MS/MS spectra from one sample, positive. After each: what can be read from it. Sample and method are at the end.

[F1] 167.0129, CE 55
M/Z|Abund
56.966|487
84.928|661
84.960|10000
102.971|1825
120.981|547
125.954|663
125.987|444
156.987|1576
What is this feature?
Likely inorganic or metal-containing ion. Observed at 17.2 min.

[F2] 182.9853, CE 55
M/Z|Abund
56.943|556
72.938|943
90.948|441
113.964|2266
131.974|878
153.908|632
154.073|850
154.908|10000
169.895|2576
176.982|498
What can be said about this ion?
Likely inorganic or metal-containing ion. The spectrum may be mixed. Observed at 17.2 min.

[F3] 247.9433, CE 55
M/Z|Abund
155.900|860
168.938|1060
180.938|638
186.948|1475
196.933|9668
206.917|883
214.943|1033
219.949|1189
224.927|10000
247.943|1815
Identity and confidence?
Likely inorganic or metal-containing ion. Observed at 17.2 min.

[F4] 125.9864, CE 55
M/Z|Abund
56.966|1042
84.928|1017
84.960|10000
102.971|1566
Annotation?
Reads as calcium adduct ion (CaC3H4NO2+). Observed at 17.2 min.

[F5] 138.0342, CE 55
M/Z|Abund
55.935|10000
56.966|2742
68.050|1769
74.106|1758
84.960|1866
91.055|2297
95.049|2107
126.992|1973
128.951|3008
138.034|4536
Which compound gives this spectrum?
Unknown. Observed at 17.2 min.

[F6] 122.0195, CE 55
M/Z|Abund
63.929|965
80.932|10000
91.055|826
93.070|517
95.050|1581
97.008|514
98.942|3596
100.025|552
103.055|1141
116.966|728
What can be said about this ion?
Unassigned. The spectrum may be mixed. Observed at 17.2 min.

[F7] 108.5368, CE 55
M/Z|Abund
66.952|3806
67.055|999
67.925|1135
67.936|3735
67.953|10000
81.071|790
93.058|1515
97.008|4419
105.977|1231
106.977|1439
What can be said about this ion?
Likely inorganic or metal-containing ion. The spectrum may be mixed. Observed at 17.2 min.

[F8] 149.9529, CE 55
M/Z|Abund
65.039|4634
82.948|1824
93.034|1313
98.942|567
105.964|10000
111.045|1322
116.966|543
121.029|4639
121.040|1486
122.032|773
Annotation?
Mass differences fit CO2 to 105.964. Observed at 17.2 min.

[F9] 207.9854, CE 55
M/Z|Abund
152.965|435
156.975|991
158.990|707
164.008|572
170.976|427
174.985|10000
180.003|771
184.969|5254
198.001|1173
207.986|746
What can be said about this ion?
Likely inorganic or metal-containing ion. Observed at 17.2 min.

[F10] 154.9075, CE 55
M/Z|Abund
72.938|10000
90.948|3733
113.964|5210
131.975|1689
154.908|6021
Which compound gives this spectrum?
Likely inorganic or metal-containing ion. The spectrum may be mixed. Observed at 17.2 min.

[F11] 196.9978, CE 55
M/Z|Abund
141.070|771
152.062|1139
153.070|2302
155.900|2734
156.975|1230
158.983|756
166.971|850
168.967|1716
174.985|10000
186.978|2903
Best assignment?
Likely inorganic or metal-containing ion. Observed at 17.2 min.

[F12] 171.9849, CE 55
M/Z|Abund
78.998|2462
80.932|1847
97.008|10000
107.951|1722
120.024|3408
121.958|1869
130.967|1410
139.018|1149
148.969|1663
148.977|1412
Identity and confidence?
Unknown. The spectrum may be mixed. Observed at 17.2 min.

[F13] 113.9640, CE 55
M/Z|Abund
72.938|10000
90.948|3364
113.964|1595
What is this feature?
Likely inorganic or metal-containing ion. Observed at 17.2 min.

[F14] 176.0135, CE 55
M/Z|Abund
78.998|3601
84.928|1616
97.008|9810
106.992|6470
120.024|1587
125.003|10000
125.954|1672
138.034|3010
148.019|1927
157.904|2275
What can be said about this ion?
Mass differences fit CO to 148.019. Observed at 17.2 min.

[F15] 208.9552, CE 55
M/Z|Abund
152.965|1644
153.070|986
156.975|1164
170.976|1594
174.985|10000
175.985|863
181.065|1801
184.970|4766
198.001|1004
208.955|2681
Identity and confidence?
Likely inorganic or metal-containing ion. Observed at 17.2 min.

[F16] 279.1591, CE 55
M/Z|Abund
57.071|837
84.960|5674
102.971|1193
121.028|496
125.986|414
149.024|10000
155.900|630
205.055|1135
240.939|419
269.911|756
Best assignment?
[M+H]+ of C16H22O4; a weak lead is Dibutyl phthalate, CCCCOC(=O)c1ccccc1C(=O)OCCCC or something close to it. Observed at 17.2 min.
Assigned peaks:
- 57.071 C4H9+
- 121.028 C7H5O2+
- 149.024 C8H5O3+
Candidates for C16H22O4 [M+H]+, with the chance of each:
- Dibutyl phthalate, CCCCOC(=O)c1ccccc1C(=O)OCCCC: 0.32
- Diisobutyl phthalate, CC(C)COC(=O)c1ccccc1C(=O)OCC(C)C: 0.07
- di-sec-butyl phthalate, CCC(C)OC(=O)c1ccccc1C(=O)OC(C)CC: 0.05
- something else: 0.56

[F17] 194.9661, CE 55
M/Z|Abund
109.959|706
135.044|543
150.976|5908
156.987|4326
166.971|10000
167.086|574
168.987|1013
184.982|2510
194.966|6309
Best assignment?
Mass differences fit CO to 166.971, CO2 to 150.976. Observed at 17.2 min.

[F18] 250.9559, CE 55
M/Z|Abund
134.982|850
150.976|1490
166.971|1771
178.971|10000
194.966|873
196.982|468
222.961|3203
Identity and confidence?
Likely inorganic or metal-containing ion. Observed at 17.2 min.

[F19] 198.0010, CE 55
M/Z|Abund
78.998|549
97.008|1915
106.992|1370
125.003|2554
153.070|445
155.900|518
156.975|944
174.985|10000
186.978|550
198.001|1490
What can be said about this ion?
Reads as calcium adduct ion (CaC5H8N3OS+). Observed at 17.2 min.

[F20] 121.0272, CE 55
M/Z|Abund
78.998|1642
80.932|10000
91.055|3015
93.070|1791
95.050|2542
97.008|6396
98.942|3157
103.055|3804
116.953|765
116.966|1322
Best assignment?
Not annotated. Observed at 17.2 min.

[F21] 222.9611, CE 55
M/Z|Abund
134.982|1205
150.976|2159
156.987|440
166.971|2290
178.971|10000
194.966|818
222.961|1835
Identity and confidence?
Likely inorganic or metal-containing ion. Observed at 17.3 min.

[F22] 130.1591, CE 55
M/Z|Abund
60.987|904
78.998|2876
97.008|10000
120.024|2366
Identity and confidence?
Tentative composition C8H20N+. Some main peaks are unassigned, so the spectrum may be mixed. The spectrum may be mixed. Observed at 17.3 min.

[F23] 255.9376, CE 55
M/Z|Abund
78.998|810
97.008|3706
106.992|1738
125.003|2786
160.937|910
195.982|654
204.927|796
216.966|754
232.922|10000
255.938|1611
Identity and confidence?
Likely inorganic or metal-containing ion. Observed at 17.3 min.

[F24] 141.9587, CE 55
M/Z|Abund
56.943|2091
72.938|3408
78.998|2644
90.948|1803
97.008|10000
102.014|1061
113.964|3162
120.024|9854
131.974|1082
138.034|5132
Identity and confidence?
Reads as iron adduct ion (FeC3H4NO2+). Observed at 17.3 min.

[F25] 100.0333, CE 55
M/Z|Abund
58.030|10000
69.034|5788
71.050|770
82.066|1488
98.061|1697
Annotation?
Not annotated. The spectrum may be mixed. Observed at 17.3 min.

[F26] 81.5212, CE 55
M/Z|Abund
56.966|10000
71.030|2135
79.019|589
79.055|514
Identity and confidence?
No annotation. Observed at 17.3 min.

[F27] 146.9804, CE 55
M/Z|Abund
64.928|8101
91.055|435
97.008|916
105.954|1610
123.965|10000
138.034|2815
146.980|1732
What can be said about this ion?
Likely inorganic or metal-containing ion. Observed at 17.3 min.

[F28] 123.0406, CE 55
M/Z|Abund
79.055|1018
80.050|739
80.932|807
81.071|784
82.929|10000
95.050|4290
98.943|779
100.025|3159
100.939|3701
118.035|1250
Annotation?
Unknown. Observed at 17.3 min.

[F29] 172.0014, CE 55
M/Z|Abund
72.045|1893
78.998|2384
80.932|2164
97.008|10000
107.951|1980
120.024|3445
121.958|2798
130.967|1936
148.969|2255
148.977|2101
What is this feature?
No annotation. The spectrum may be mixed. Observed at 17.3 min.

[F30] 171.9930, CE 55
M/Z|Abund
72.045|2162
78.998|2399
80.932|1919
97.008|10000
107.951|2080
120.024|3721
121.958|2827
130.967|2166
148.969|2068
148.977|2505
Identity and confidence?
Unknown. The spectrum may be mixed. Observed at 17.3 min.

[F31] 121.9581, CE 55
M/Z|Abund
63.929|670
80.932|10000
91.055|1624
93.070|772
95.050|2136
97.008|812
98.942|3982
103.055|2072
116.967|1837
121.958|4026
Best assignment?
Unknown. The spectrum may be mixed. Observed at 17.3 min.

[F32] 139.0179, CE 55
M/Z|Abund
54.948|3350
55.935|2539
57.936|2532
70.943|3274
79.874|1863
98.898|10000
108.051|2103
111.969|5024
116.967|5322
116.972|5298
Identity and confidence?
Likely inorganic or metal-containing ion. The spectrum may be mixed. Observed at 17.3 min.

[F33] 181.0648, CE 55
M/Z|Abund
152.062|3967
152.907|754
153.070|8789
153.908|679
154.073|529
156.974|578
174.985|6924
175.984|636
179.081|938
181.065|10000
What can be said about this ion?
C13H9O+; most likely C13H8O as [M+H]+. No structure assigned. Observed at 17.3 min.
Assigned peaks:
- 152.062 C12H8+•
- 153.070 C12H9+
- 181.065 C13H9O+ precursor
Candidates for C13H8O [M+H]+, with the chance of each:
- Fluorenone, O=C1c2ccccc2-c2ccccc21: 0.40
- Phenalen-1-one, O=C1C=Cc2cccc3cccc1c23: 0.06
- something else: 0.54

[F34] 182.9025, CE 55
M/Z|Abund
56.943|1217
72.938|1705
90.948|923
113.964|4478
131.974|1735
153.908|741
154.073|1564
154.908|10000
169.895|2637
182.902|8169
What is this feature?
Likely inorganic or metal-containing ion. The spectrum may be mixed. Observed at 17.3 min.

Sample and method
Organism or sample type: Bacteroides thetaiotaomicron
MS platform: Thermo Q-Exactive HF
Study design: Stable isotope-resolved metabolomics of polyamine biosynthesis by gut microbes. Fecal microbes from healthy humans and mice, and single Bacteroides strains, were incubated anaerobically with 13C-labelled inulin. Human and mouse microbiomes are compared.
This injection: material: microbial cells; method: Fmoc-derivatization-LC-HRMS; time: 24 h; treatment: 13C-labelled inulin tracer; strain: ATCC 29148
Dataset: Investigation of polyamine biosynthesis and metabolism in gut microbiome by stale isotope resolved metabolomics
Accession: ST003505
